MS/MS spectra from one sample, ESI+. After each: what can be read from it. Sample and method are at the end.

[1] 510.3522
184.073 100 C5H15NO4P+
185.074 16
104.100 14
186.082 13
339.276 13
105.110 11
157.094 11
258.111 11
239.235 10 C16H31O+
140.066 10
298.275 9 C18H36NO2+
182.975 9
338.855 9
308.835 9
109.101 9 C8H13+
149.009 9
457.720 9
158.974 8
Assignment: Tentatively the lipid LPC 17:0 or its isomer PC O-17:0 (C25H52NO7P, [M+H]+). A better scan would help confirm this. Eluted at 244 s.

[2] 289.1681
198.115 100
197.107 32 C13H13N2+ (loss of C7H8)
183.104 15
182.096 11 C13H12N+
199.117 10
168.082 8 C12H10N+
180.082 6
289.168 5 C20H21N2+ (precursor)
182.068 4
184.108 4
184.086 4
196.109 4
287.157 4
167.074 4
195.089 3
106.065 3
107.062 3
133.084 3
Assignment: Tentatively DTPD, Cc1ccccc1Nc1ccc(Nc2ccccc2C)cc1 (C20H20N2, [M+H]+). Class: Benzene and substituted derivatives. Eluted at 271 s.
Structure candidates for C20H20N2 [M+H]+, most likely first: DTPD, Cc1ccccc1Nc1ccc(Nc2ccccc2C)cc1 66%; 1-N,4-N-bis(4-methylphenyl)benzene-1,4-diamine, Cc1ccc(Nc2ccc(Nc3ccc(C)cc3)cc2)cc1 8%; 1-N,4-N-bis(3-methylphenyl)benzene-1,4-diamine, Cc1cccc(Nc2ccc(Nc3cccc(C)c3)cc2)c1 3%; something else 23%

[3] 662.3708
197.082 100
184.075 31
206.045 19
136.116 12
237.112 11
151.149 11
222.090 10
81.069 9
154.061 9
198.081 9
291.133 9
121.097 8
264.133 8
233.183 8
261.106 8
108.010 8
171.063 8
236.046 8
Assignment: Fragments with one fitting formula: 151.149 C11H19+. Eluted at 290 s.

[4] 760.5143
184.073 100 C5H15NO4P+
148.002 39
184.048 21
356.284 9
339.295 9
484.258 8
502.257 8 C24H41NO8P+
503.275 8 C25H44O8P+
396.091 7
128.020 6 CH6NO6+
481.377 6 C29H54O3P+
186.080 6
203.068 6 C5H16O6P+
342.294 6
97.097 6
155.106 6 C9H15O2+
190.909 6
310.314 6
Assignment: Probably PS 34:2, C40H74NO10P, as [M+H]+. Eluted at 387 s.

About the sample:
Species: Mus musculus
MS platform: impact
Study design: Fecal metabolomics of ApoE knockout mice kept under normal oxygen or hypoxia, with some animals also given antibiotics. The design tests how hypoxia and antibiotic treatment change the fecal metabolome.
Material: feces
Genotype: ApoE knockout
Dataset: ApoE-Knockout Mice Hypoxia Antibiotics
